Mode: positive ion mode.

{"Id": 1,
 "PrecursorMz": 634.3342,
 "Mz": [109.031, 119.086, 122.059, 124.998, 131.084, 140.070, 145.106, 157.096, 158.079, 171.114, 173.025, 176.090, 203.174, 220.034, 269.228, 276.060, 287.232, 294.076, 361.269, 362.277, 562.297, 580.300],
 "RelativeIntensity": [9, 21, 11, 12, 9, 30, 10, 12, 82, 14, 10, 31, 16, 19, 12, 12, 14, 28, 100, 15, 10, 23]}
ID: Precursor loses 3 H2O to 580.300. Small ions: 140.070 C7H10NO2+. No confident formula. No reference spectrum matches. Elutes at 6.3 min.

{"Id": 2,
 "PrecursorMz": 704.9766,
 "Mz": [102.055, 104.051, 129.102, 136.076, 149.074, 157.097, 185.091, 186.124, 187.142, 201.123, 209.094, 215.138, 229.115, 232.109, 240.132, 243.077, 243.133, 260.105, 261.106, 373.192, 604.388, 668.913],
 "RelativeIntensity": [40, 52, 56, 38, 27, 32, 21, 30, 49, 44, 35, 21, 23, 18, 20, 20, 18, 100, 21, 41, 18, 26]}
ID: Small ions: 157.097 C7H13N2O2+, 136.076 C8H10NO+, 129.102 C6H13N2O+, 102.055 C4H8NO2+. Commonly read as 136.076 (tyrosine immonium), though other structures fit. No confident formula. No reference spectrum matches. Elutes at 4.4 min.

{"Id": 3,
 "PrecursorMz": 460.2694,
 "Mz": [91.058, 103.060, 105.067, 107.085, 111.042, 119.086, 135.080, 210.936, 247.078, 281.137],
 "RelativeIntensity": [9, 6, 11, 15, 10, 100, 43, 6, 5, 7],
 "ion": ["", "", "", "C8H11+", "", "C9H11+", "C9H11O+", "", "", "C15H21O5+ loss of C11H17NO"]}
ID: Ion formula probably C26H38NO6+. This scan alone may not settle the call. Estimated probability 0.70. Elutes at 6.0 min.

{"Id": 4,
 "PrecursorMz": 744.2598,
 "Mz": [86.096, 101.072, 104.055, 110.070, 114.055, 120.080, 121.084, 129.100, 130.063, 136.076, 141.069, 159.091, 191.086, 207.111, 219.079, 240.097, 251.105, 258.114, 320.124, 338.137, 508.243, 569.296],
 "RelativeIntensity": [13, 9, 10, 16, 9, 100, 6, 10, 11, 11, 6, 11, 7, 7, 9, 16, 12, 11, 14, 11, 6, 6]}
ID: Small ions: 159.091 C10H11N2+, 141.069 C11H9+, 120.080 C8H10N+, 114.055 C5H8NO2+, 110.070 C5H8N3+, 86.096 C5H12N+. Commonly read as 120.080 (phenylalanine immonium), 110.070 (histidine immonium), though other structures fit. No confident formula. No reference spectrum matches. Elutes at 5.1 min.

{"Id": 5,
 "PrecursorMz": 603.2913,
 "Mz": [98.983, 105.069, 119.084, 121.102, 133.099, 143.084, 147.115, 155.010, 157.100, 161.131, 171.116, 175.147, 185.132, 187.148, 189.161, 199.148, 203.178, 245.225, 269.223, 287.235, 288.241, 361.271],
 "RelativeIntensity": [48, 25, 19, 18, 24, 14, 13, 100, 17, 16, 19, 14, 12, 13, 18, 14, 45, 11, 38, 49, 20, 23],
 "ion": ["", "C8H9+", "", "C9H13+", "", "C11H11+", "", "C3H8O5P+", "C12H13+", "C12H17+", "C13H15+", "C13H19+", "C14H17+", "C14H19+", "", "C15H19+", "C15H23+", "C18H29+", "", "", "", "C23H37O3+"]}
ID: Ion formula probably C29H48O11P+. Estimated probability 0.69. Elutes at 6.3 min.

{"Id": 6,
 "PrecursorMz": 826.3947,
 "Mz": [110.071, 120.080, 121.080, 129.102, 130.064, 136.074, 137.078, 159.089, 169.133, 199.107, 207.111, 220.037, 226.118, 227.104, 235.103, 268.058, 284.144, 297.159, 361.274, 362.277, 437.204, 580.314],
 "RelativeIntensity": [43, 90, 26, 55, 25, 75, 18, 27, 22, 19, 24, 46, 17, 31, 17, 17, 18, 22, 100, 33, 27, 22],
 "ion": ["C5H8N3+", "C8H10N+", "", "C6H13N2O+", "C9H8N+", "C8H10NO+", "", "", "C9H17N2O+", "C9H15N2O3+", "C9H13N5O+•", "", "C10H16N3O3+", "", "C7H15N4O5+", "", "C9H22N3O7+", "", "", "", "", ""]}
ID: Ion formula probably C44H56N7O7S+. Estimated probability 0.54. Elutes at 6.0 min.

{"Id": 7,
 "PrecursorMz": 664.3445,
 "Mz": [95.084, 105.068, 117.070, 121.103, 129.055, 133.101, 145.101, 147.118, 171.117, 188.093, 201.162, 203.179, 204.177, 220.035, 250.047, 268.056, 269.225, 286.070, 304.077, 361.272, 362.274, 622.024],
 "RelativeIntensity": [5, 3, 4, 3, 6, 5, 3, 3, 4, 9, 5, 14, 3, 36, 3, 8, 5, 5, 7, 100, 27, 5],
 "ion": ["", "", "", "", "", "C10H13+", "", "", "", "", "", "C15H23+", "", "C7H11NO5P+", "", "", "C20H29+", "C15H12NO5+", "C8H19NO9P+", "C23H37O3+", "", ""]}
ID: Ion C31H55NO12P+, likely [M+H]+ of C31H54NO12P; structure open. Estimated probability 0.86. Elutes at 6.1 min.
Possible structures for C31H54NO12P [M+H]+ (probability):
CCCCCC=CCC=CCC=CCC=CCCCC(=O)OC(CO)COP(=O)(O)OCCNCC1(O)OCC(O)C(O)C1O (in silico) (15%)
CCCCCC=CCC=CCC=CCC=CCCCC(=O)OCC(O)COP(=O)(O)OCCNCC1(O)OCC(O)C(O)C1O (in silico) (6%)
other (79%)

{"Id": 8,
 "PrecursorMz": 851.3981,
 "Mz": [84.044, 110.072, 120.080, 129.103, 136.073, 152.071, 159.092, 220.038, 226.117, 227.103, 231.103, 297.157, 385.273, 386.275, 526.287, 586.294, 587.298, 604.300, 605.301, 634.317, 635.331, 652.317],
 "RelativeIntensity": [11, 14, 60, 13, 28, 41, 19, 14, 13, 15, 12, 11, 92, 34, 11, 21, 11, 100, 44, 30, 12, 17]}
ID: Small ions: 152.071 C8H10NO2+, 120.080 C8H10N+, 84.044 C4H6NO+. Commonly read as 120.080 (phenylalanine immonium), though other structures fit. No confident formula. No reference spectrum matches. Elutes at 6.1 min.

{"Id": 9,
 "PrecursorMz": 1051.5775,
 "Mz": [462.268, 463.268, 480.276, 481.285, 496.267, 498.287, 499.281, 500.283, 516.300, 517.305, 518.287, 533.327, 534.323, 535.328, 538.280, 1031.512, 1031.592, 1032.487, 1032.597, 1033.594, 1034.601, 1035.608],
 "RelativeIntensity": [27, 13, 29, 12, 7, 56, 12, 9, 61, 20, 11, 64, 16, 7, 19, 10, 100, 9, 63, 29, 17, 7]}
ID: Ion formula probably C54H89N2O14P2+. This spectrum alone may not be enough to confirm it. Much of the strong signal is not assigned to this ion. Elutes at 4.7 min.

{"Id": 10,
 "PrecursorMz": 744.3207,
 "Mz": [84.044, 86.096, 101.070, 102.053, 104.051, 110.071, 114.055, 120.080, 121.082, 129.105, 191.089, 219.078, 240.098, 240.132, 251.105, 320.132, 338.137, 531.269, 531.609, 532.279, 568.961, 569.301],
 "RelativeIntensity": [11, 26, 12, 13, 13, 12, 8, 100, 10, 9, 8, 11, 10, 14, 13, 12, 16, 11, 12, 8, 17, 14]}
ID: Small ions: 120.080 C8H10N+, 110.071 C5H8N3+, 101.070 C4H9N2O+, 86.096 C5H12N+, 84.044 C4H6NO+. Commonly read as 120.080 (phenylalanine immonium), 86.096 (leucine or isoleucine immonium), though other structures fit. No confident formula. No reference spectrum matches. Elutes at 5.1 min.

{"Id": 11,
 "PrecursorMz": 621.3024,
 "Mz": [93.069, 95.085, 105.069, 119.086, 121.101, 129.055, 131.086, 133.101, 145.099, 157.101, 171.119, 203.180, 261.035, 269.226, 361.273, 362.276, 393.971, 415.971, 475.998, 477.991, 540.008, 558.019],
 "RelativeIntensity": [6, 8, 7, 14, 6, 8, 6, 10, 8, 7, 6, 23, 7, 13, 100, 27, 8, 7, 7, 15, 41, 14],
 "ion": ["C7H9+", "C7H11+", "C8H9+", "C9H11+", "C9H13+", "", "C10H11+", "C10H13+", "", "C12H13+", "", "", "C6H14O9P+", "C20H29+", "C23H37O3+", "", "", "", "", "", "", ""]}
ID: Tentatively the lipid LPI 20:4 (C29H49O12P, [M+H]+). This scan alone may not settle the call. Estimated probability 0.51. Elutes at 6.2 min.

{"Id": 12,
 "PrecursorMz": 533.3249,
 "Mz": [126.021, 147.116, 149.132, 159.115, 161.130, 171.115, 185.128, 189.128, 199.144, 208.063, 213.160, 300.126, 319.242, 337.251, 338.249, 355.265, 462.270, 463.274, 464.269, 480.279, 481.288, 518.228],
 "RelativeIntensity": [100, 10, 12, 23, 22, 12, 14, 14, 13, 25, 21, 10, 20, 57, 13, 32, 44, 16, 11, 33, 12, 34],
 "ion": ["C2H8NO3S+", "C11H15+", "C11H17+", "", "", "", "C9H17N2O2+", "", "C10H19N2O2+", "C7H14NO4S+", "", "C14H22NO4S+", "C24H31+", "", "C20H36NOS+ loss of C6H13NO6", "C21H39O2S+ loss of C5H10N2O5", "", "", "C25H40N2O4S+•", "", "", ""]}
ID: Ion C26H49N2O7S+, likely [M+NH4]+ of C26H45NO7S; structure open. Estimated probability 0.95. Elutes at 4.3 min.
Possible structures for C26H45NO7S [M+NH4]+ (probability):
taurohyocholic acid, CC(CCC(=O)NCCS(=O)(=O)O)C1CCC2C3C(O)C(O)C4CC(O)CCC4(C)C3CCC12C (30%)
CC(CCC(=O)NCCS(=O)(=O)O)C1CCC2C3(O)CCC4CC(O)CCC4(C)C3CC(O)C12C (15%)
CC(CCC(=O)NCCS(=O)(=O)O)C1CCC2C3C(O)CC4CC(O)CCC4(C)C3(O)CCC12C (3%)
other (52%)

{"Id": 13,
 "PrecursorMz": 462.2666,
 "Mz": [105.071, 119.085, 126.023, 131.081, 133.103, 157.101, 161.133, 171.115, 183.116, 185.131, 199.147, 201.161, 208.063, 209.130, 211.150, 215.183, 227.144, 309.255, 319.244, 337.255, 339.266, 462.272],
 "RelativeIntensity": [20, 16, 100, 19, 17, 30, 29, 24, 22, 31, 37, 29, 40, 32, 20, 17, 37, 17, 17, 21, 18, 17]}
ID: Small ions: 157.101 C12H13+, 131.081 C5H11N2O2+, 119.085 C9H11+. No confident formula. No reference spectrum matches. Elutes at 4.6 min.

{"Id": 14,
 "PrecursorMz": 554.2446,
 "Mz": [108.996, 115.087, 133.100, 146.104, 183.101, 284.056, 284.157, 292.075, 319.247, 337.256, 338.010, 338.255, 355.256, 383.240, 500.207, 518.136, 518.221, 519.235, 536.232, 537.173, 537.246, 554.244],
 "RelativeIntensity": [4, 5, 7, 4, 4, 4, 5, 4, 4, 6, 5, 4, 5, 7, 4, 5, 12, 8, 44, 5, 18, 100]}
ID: Precursor loses H2O to 536.232, 2 H2O to 518.221. Small ions: 133.100 C10H13+. No confident formula. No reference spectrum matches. Elutes at 4.3 min.

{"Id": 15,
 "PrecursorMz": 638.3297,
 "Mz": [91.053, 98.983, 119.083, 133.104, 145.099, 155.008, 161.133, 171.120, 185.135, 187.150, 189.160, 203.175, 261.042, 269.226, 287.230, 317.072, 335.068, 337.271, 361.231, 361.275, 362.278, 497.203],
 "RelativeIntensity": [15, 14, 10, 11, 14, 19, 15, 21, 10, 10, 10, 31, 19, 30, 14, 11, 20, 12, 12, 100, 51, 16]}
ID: Ion formula probably C29H53NO12P+. This ion alone may not settle the call. Elutes at 6.3 min.

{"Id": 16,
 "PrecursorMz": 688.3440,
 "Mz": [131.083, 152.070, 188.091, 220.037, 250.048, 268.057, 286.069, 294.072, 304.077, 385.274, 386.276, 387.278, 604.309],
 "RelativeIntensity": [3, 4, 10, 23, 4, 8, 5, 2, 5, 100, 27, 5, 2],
 "ion": ["", "C8H10NO2+", "C8H14NO4+", "C7H11NO5P+", "C15H8NO3+", "C8H15NO7P+", "C8H17NO8P+", "", "C8H19NO9P+", "C25H37O3+", "", "", ""]}
ID: Ion formula probably C33H55NO12P+. Estimated probability 0.66. Elutes at 6.1 min.
Possible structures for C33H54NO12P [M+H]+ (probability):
CCC=CCC=CCC=CCC=CCC=CCC=CCCC(=O)OC(CO)COP(=O)(O)OCCNCC1(O)OCC(O)C(O)C1O (33%)
CCC=CCC=CCC=CCC=CCC=CCC=CCCC(=O)OCC(O)COP(=O)(O)OCCNCC1(O)OCC(O)C(O)C1O (14%)
other (53%)

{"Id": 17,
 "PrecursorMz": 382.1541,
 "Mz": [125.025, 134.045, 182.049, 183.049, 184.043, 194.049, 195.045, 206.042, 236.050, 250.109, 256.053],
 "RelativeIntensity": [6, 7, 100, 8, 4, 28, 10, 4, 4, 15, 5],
 "ion": ["", "C4H8NO4+", "C6H8N5S+", "", "C8H10NO2S+ loss of C8H14N4O2", "C7H8N5S+ loss of C9H16O4", "C8H9N3OS+•", "", "", "C10H20NO4S+ loss of C6H4N4", "C13H10N3OS+ loss of C3H14N2O3"]}
ID: Likely CSc1nc(NCC=C(C)C)c2ncn(C3OC(CO)C(O)C3O)c2n1 (C16H23N5O4S, [M+H]+). Likely class: Purine nucleosides. Estimated probability 0.75. Elutes at 4.8 min.
Possible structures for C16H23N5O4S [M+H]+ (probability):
CSc1nc(NCC=C(C)C)c2ncn(C3OC(CO)C(O)C3O)c2n1 (75%)
other (25%)

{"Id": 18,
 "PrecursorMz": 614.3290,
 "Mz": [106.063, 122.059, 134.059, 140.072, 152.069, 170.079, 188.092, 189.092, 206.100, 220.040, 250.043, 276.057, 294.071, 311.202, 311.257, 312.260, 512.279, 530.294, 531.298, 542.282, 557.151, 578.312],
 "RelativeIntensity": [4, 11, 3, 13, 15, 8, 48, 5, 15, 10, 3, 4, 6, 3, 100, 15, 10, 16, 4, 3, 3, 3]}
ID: Ion formula probably C27H53NO12P+. Elutes at 6.0 min.

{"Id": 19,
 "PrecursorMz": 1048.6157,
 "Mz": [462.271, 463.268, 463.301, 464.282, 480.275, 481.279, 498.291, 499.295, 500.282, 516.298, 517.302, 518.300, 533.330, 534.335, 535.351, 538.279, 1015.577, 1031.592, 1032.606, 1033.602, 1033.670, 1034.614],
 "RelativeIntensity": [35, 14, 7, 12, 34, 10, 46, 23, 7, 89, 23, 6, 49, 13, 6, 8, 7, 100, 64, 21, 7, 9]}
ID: Ion formula probably C52H94N3O14S2+. This ion alone may not settle the call. Elutes at 4.6 min.

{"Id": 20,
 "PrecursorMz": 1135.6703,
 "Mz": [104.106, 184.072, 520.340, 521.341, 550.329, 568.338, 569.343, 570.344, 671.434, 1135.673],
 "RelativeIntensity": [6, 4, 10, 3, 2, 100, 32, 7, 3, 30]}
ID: The ion is C60H101N2O14P2+. Much of the strong signal is not assigned to this ion. Elutes at 6.4 min.

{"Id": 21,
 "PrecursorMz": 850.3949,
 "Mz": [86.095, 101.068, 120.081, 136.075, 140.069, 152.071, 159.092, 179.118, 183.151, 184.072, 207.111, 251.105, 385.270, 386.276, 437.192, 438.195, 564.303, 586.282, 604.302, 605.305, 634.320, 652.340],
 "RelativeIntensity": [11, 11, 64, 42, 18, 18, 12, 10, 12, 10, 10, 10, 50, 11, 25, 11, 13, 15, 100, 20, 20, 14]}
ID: Small ions: 136.075 C8H10NO+, 120.081 C8H10N+. Commonly read as 136.075 (tyrosine immonium), 120.081 (phenylalanine immonium), though other structures fit. No confident formula. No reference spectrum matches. Elutes at 6.1 min.

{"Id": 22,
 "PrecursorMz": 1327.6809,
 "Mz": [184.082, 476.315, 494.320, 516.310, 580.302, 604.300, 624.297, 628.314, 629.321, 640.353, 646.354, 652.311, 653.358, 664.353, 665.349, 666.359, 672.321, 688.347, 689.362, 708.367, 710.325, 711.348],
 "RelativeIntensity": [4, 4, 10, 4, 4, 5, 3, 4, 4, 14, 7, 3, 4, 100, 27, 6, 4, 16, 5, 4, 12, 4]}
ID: Ion formula probably C62H109N2O24P2+. This ion alone may not settle the call. Much of the strong signal is not assigned to this ion. Elutes at 6.2 min.

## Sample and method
Source: Mus musculus
Acquired on: maXis
Study design: Mouse liver extracts from antibiotic-treated mice that were gavaged with bile acids (glycocholic, taurocholic and amino acid-conjugated cholic acids). The study looks at bile acid conjugates in the liver.
Material: liver
Treatment: antibiotics and bile acid gavage
Data set: Antibiotic Mice Liver data
MassIVE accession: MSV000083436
